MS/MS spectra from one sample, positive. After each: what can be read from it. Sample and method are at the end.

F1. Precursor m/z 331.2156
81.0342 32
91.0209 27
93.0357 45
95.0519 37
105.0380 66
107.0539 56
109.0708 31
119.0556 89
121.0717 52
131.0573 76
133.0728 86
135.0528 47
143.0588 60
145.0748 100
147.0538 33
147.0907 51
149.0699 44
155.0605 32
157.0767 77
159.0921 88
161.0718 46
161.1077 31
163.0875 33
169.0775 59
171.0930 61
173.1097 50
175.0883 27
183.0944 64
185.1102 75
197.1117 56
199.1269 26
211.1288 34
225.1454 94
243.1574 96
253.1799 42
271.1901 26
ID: By mass alone: 161.1077 C10H13N2+. Retention 5.1 min.

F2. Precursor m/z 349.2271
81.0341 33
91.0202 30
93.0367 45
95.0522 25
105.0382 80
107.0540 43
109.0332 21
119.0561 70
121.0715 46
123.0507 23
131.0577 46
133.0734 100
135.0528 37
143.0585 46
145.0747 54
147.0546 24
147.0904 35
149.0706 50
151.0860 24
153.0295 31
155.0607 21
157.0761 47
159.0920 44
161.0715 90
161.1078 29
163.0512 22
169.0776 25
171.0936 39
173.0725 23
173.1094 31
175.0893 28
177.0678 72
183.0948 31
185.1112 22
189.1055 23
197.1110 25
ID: By mass alone: 161.1078 C10H13N2+, 155.0607 C10H7N2+, 81.0341 C5H5O+. Retention 5.2 min.

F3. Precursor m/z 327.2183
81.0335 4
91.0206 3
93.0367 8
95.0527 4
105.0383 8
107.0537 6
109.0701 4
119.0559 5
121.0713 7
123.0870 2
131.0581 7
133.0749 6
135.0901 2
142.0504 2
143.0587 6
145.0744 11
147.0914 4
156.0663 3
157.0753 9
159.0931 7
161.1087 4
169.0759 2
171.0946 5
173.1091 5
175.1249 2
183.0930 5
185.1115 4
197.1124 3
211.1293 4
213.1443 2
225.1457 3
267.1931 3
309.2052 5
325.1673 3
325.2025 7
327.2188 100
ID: By mass alone: 81.0335 C5H5O+. Retention 5.3 min.

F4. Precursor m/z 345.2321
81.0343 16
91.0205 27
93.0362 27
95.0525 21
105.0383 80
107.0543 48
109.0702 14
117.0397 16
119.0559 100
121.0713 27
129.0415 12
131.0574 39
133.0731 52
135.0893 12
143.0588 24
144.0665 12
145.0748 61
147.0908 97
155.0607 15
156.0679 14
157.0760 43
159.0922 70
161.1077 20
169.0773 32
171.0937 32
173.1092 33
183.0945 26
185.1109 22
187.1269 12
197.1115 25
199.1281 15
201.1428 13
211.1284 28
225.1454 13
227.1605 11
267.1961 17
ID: By mass alone: 161.1077 C10H13N2+, 155.0607 C10H7N2+. Retention 5.0 min.

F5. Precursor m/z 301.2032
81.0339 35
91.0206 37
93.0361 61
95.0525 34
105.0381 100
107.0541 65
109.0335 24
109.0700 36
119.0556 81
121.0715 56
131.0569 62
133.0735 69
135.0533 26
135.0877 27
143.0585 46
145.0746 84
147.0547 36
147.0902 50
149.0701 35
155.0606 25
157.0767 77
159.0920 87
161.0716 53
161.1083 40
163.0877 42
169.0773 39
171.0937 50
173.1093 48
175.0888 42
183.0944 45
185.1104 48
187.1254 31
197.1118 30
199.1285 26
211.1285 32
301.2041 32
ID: By mass alone: 81.0339 C5H5O+. Retention 5.0 min.

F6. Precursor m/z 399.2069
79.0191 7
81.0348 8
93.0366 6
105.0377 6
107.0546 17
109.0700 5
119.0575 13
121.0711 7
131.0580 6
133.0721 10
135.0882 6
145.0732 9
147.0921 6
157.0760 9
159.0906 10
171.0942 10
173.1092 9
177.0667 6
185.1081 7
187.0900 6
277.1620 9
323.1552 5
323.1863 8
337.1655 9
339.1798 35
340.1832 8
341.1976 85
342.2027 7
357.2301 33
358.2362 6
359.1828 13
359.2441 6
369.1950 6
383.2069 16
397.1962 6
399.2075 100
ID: No confident match or formula. Retention 5.0 min.

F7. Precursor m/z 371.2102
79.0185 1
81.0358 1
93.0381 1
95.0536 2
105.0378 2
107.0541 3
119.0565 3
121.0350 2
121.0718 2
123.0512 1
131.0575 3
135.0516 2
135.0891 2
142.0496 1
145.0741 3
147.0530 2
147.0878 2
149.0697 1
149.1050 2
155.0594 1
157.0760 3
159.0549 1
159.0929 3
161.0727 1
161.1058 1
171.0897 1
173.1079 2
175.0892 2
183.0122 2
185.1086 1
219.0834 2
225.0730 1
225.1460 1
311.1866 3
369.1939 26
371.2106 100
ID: No annotation. Retention 5.1 min.

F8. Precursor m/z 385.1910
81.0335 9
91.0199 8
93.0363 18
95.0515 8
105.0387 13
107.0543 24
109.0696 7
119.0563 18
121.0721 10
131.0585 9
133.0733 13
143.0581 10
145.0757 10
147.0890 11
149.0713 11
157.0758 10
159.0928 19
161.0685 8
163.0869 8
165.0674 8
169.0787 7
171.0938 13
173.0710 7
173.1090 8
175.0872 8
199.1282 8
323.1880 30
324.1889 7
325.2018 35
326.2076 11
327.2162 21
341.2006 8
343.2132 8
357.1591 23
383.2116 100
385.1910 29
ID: Neutral losses: C2H4 to 357.1591. By mass alone: 145.0757 C9H9N2+, 81.0335 C5H5O+. Retention 5.2 min.

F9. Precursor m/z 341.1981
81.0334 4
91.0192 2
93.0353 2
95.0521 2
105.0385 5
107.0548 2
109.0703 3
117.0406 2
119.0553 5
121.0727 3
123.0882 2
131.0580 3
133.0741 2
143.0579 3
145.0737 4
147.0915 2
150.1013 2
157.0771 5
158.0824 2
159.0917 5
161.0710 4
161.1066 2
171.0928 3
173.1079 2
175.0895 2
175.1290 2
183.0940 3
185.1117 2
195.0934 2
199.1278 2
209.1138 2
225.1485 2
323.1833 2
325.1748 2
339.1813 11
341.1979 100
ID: By mass alone: 81.0334 C5H5O+. Retention 5.2 min.

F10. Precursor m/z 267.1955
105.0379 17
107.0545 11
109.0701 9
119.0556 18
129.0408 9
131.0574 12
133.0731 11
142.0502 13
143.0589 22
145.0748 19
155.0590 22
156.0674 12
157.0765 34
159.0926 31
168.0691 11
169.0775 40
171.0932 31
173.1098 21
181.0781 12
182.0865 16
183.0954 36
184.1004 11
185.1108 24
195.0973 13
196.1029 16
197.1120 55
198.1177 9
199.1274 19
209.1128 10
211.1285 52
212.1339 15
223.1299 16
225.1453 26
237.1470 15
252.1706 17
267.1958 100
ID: No annotation. Retention 5.0 min.

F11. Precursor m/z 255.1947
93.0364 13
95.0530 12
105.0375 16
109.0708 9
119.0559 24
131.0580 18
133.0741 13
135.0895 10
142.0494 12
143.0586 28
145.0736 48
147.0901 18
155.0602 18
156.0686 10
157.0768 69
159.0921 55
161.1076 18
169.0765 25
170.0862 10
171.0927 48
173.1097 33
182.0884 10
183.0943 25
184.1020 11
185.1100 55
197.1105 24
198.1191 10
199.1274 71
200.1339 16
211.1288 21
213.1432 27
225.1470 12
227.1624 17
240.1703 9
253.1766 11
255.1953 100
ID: Neutral losses: C2H4 to 227.1624. Retention 5.0 min.

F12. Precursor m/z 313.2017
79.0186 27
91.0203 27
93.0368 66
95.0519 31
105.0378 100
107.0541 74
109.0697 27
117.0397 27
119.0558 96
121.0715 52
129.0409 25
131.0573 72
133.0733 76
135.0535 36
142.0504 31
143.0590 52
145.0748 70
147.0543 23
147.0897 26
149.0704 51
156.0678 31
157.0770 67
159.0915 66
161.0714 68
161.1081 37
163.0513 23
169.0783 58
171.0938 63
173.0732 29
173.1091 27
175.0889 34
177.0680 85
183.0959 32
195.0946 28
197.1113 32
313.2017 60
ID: Unassigned. Retention 5.0 min.

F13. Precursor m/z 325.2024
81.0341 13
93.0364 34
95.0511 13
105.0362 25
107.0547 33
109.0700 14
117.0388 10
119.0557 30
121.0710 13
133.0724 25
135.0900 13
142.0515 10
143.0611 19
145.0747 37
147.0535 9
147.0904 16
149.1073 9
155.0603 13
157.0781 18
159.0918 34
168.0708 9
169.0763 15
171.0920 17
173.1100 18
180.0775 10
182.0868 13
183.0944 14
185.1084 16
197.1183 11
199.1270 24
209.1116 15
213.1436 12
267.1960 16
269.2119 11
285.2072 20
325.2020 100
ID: By mass alone: 149.1073 C9H13N2+, 81.0341 C5H5O+. Retention 5.1 min.

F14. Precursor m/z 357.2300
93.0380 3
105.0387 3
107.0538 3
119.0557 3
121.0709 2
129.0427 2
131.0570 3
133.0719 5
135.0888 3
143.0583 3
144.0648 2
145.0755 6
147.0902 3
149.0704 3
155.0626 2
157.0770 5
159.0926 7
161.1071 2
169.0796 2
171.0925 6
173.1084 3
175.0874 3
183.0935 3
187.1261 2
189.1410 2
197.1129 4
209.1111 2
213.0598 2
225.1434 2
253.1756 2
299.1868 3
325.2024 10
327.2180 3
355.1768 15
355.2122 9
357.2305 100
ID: Neutral losses: CH2O to 327.2180, CH4O to 325.2024. By mass alone: 161.1071 C10H13N2+, 145.0755 C9H9N2+. Retention 5.0 min.

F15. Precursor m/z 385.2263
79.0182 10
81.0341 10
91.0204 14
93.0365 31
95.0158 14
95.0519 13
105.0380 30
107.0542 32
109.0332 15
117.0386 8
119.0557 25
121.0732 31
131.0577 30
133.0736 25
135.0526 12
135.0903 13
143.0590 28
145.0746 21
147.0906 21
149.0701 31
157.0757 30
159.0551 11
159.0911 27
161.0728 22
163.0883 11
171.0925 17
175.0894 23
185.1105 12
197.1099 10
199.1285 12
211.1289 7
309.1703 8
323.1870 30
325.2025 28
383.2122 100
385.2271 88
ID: By mass alone: 79.0182 C5H3O+. Retention 5.1 min.

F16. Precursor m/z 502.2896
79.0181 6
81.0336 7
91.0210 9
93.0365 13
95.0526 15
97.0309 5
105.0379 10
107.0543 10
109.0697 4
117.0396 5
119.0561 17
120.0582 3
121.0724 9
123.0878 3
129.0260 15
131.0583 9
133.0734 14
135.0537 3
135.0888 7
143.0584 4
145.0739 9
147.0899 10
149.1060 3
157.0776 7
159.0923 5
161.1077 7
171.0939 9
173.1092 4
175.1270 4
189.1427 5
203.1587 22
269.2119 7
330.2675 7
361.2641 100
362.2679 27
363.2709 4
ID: By mass alone: 161.1077 C10H13N2+, 81.0336 C5H5O+, 79.0181 C5H3O+. Retention 5.0 min.

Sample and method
Species: Sarcophyton glaucum
Instrument: maXis
Run details: extract: dichloromethane-methanol (1:1); material: soft coral tissue, dried; genotype: clade D; method: C18 reverse phase, ESI positive, maXis; latitude and longitude as deposited: 7.21 N, 134.38 E
Data set: Sarcophyton coral samples from Palau
